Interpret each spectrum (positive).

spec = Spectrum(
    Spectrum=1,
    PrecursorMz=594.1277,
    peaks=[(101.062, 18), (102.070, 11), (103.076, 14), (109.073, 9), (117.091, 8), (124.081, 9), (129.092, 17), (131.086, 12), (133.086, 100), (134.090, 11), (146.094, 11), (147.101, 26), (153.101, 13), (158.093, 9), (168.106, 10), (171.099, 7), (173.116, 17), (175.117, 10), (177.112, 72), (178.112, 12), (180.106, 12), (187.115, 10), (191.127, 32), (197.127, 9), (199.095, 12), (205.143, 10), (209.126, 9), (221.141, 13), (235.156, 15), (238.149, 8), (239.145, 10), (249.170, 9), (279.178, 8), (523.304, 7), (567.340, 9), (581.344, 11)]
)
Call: Small ions: 133.086 C6H13O3+, 131.086 C10H11+, 129.092 C7H13O2+, 103.076 C5H11O2+. Commonly read as 133.086 (polyethylene glycol unit), though other structures fit. No formula scored well. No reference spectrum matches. RT = 7.2 min

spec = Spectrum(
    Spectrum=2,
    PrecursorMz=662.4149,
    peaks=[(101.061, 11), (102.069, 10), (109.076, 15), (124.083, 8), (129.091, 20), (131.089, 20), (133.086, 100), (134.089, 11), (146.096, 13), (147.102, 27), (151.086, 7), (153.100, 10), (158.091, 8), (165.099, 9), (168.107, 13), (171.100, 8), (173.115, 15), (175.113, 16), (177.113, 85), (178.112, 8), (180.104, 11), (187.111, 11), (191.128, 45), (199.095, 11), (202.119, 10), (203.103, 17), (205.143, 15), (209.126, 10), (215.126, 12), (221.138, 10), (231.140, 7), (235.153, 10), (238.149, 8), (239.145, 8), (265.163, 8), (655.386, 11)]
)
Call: Small ions: 146.096 C10H12N+, 109.076 C6H9N2+. No formula scored well. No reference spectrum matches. RT = 7.2 min

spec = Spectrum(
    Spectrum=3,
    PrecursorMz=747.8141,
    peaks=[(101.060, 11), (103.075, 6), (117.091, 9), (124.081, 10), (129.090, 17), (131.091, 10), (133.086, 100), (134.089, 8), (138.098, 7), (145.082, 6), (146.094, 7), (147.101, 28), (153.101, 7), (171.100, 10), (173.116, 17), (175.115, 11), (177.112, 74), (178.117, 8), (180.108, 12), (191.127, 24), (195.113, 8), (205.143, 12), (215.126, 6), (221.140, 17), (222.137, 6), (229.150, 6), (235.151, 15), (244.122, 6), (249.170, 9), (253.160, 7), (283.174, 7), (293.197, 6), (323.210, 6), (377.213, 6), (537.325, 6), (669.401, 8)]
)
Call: Small ions: 117.091 C6H13O2+, 101.060 C5H9O2+. No formula scored well. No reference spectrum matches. RT = 7.2 min

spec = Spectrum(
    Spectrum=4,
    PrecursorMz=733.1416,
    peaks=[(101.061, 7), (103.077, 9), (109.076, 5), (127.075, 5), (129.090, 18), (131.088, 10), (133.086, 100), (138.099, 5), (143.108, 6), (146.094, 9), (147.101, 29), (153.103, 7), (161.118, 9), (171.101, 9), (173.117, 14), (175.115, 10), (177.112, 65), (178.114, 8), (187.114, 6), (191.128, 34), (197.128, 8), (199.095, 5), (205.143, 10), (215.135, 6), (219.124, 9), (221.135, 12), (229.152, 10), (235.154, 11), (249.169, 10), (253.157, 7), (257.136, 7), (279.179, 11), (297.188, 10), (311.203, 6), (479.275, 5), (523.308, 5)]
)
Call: Small ions: 161.118 C8H17O3+, 109.076 C6H9N2+, 101.061 C5H9O2+. No formula scored well. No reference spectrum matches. RT = 7.3 min

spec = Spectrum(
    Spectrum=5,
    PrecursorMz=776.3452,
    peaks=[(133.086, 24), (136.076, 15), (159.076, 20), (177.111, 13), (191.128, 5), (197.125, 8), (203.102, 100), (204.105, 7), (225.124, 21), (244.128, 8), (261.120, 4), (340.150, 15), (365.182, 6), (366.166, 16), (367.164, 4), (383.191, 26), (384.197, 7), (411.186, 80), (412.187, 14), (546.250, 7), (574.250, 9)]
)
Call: C35H50N7O13+; most likely C35H49N7O13 as [M+H]+. No structure assigned. Class: Polypeptides. RT = 7.3 min.
Peak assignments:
133.086: C6H13O3+
136.076: C8H10NO+
159.076: C6H11N2O3+
177.111: C8H17O4+
197.125: C5H17N4O4+
203.102: C8H15N2O4+
225.124: C11H17N2O3+
244.128: C10H18N3O4+

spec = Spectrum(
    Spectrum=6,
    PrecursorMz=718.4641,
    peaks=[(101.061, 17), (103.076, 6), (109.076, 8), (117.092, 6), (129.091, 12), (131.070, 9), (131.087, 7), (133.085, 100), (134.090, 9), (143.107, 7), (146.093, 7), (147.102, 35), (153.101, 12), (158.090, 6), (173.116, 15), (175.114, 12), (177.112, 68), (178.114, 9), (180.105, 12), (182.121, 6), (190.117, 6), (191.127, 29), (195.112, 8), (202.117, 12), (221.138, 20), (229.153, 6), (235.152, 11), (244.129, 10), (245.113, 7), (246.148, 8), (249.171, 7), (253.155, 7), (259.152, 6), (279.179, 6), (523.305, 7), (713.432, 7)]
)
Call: Small ions: 147.102 C7H15O3+, 143.107 C8H15O2+, 129.091 C7H13O2+, 117.092 C6H13O2+, 109.076 C6H9N2+, 103.076 C5H11O2+. No formula scored well. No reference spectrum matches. RT = 7.3 min

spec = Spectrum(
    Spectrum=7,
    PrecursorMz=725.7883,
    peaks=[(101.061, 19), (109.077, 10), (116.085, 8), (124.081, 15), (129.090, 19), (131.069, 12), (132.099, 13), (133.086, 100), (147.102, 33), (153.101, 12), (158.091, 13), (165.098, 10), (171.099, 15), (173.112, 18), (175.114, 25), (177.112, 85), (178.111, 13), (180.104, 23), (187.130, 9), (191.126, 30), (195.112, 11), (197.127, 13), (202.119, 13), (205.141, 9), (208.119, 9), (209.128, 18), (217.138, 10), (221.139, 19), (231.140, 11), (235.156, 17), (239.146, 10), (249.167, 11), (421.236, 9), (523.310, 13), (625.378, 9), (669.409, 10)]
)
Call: Small ions: 147.102 C7H15O3+, 133.086 C6H13O3+, 109.077 C6H9N2+, 101.061 C5H9O2+. Commonly read as 133.086 (polyethylene glycol unit), though other structures fit. No formula scored well. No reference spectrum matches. RT = 7.3 min

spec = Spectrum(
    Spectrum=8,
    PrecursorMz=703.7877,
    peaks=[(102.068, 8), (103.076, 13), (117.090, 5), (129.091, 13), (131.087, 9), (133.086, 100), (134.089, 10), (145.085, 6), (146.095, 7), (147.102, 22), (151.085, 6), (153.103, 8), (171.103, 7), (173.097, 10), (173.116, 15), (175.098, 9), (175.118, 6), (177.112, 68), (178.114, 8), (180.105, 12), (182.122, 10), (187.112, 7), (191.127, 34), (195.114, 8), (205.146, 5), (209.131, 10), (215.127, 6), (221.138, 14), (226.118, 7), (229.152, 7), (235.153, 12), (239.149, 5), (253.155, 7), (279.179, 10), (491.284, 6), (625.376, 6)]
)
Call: Small ions: 153.103 C8H13N2O+, 147.102 C7H15O3+, 103.076 C5H11O2+. No formula scored well. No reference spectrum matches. RT = 7.3 min

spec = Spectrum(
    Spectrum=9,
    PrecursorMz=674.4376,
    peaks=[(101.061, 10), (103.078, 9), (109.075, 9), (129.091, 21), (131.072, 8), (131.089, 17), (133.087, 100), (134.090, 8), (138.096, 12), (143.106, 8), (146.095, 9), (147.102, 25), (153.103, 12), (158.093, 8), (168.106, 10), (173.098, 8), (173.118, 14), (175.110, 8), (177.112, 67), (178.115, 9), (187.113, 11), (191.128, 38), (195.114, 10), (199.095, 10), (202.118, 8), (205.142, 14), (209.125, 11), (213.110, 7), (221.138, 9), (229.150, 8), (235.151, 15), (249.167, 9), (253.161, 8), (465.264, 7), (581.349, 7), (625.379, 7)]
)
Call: Small ions: 173.118 C9H17O3+, 147.102 C7H15O3+, 133.087 C6H13O3+, 129.091 C7H13O2+, 109.075 C6H9N2+, 101.061 C5H9O2+. Commonly read as 133.087 (polyethylene glycol unit), though other structures fit. No formula scored well. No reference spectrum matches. RT = 7.3 min

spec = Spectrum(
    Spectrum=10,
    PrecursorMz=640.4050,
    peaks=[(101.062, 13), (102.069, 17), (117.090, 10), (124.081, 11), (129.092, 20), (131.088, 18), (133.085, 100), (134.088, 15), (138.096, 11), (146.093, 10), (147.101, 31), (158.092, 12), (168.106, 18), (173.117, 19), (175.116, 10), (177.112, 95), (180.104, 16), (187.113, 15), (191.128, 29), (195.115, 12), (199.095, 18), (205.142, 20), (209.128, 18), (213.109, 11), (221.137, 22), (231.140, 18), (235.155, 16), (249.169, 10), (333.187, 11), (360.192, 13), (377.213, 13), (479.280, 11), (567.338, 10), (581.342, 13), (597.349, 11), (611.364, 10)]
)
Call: Small ions: 158.092 C6H12N3O2+, 129.092 C7H13O2+. No formula scored well. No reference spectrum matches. RT = 7.3 min

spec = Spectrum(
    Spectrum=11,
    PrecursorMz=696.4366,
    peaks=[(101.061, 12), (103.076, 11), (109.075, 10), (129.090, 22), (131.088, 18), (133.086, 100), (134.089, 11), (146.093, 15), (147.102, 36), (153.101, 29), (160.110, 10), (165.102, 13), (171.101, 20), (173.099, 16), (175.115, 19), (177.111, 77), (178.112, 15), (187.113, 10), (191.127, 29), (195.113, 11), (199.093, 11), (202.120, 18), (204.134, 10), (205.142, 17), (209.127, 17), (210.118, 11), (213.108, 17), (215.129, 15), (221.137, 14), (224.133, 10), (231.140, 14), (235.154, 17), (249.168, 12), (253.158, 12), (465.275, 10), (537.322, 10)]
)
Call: [M+NH4]+ of C30H62O16; a weak lead is HO-PEG15-OH, OCCOCCOCCOCCOCCOCCOCCOCCOCCOCCOCCOCCOCCOCCOCCO or something close to it. RT = 7.3 min.
Possible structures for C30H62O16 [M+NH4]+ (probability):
0.45 HO-PEG15-OH, OCCOCCOCCOCCOCCOCCOCCOCCOCCOCCOCCOCCOCCOCCOCCO
0.55 something else
Peak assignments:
103.076: C5H11O2+
129.090: C7H13O2+
133.086: C6H13O3+
147.102: C7H15O3+
171.101: C9H15O3+
177.111: C8H17O4+
191.127: C9H19O4+
205.142: C10H21O4+
215.129: C11H19O4+
221.137: C10H21O5+
235.154: C11H23O5+
249.168: C12H25O5+
253.158: C18H21O+

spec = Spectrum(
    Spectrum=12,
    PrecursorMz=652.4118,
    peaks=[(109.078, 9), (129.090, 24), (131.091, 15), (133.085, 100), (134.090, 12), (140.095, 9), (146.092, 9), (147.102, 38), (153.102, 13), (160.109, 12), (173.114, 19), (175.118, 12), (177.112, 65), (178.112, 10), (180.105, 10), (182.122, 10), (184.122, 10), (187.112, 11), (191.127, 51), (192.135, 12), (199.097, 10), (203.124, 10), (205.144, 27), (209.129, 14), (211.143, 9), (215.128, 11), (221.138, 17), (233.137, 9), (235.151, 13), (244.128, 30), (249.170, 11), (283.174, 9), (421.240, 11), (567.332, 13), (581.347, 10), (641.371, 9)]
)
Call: [M+NH4]+ of C28H58O15; a weak lead is HO-PEG14-OH, OCCOCCOCCOCCOCCOCCOCCOCCOCCOCCOCCOCCOCCOCCO or something close to it. RT = 7.4 min.
Possible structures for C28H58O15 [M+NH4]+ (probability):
0.47 HO-PEG14-OH, OCCOCCOCCOCCOCCOCCOCCOCCOCCOCCOCCOCCOCCOCCO
0.53 something else
Peak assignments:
129.090: C7H13O2+
133.085: C6H13O3+
147.102: C7H15O3+
177.112: C8H17O4+
187.112: C13H15O+
191.127: C9H19O4+
199.097: C10H15O4+
205.144: C10H21O4+
215.128: C11H19O4+
221.138: C10H21O5+
233.137: C11H21O5+
249.170: C12H25O5+
283.174: C12H27O7+

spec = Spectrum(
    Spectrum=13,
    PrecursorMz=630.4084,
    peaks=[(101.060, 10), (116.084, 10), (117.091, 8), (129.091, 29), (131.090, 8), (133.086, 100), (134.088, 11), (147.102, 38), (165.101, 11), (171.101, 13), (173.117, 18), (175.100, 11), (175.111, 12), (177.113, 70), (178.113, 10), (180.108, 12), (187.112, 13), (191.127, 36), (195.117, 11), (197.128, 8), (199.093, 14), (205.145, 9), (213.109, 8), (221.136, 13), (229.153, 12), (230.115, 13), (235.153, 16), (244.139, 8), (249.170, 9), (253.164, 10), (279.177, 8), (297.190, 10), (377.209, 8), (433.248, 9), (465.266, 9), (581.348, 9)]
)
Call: Tentative composition C29H60NO13+. The call may need more than this one scan. RT = 7.4 min.
Peak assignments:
101.060: C5H9O2+
117.091: C6H13O2+
129.091: C7H13O2+
133.086: C6H13O3+
147.102: C7H15O3+
171.101: C9H15O3+
173.117: C9H17O3+
175.100: C11H13NO+•
175.111: C12H15O+
177.113: C8H17O4+
187.112: C13H15O+
191.127: C9H19O4+
195.117: C15H15+
235.153: C11H23O5+
249.170: C12H25O5+
253.164: C11H25O6+
297.190: C13H29O7+
581.348: C28H53O12+

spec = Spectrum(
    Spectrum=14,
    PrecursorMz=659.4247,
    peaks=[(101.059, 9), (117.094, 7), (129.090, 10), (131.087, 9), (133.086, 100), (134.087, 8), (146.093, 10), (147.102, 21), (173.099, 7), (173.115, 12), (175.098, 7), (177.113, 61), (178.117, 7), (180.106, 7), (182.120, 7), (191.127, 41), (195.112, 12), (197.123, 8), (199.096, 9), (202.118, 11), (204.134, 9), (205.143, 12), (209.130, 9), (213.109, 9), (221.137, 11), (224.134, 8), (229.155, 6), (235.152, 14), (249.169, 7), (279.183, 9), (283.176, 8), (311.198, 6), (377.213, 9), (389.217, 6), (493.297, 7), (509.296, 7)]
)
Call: Small ions: 133.086 C6H13O3+. Commonly read as 133.086 (polyethylene glycol unit), though other structures fit. No formula scored well. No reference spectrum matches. RT = 7.4 min

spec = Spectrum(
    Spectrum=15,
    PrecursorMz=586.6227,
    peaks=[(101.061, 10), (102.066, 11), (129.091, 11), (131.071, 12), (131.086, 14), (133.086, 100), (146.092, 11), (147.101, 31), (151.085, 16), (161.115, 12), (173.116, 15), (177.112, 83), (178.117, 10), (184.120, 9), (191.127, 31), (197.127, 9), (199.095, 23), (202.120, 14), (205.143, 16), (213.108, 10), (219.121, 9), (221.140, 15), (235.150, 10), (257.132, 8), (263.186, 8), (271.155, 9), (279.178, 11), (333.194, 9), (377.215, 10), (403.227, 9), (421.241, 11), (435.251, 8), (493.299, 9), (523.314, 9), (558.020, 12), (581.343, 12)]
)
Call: Small ions: 146.092 C5H12N3O2+, 133.086 C6H13O3+, 131.086 C10H11+, 131.071 C6H11O3+. Commonly read as 133.086 (polyethylene glycol unit), though other structures fit. No formula scored well. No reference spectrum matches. RT = 7.4 min

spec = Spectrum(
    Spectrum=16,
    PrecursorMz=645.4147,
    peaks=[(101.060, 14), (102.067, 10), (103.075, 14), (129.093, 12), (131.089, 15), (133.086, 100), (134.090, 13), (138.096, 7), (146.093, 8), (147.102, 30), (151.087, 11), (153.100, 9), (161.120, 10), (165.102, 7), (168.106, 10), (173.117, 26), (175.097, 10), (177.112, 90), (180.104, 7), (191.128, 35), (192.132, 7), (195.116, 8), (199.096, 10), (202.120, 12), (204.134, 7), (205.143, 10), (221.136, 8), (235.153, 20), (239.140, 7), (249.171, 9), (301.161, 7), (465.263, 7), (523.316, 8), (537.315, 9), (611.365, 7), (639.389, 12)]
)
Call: Small ions: 147.102 C7H15O3+, 133.086 C6H13O3+, 101.060 C5H9O2+. Commonly read as 133.086 (polyethylene glycol unit), though other structures fit. No formula scored well. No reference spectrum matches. RT = 7.4 min

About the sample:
Species: Cutibacterium acnes
Mass spectrometer: maXis
Sample: setting: anaerobic; material: culture XAD16 extract; method: C18 reversed phase, maXis Q-TOF, ESI positive; medium: BHI with XAD16; treatment: monoculture; extract: methanol-water (4:1); strain: KPA171202
Data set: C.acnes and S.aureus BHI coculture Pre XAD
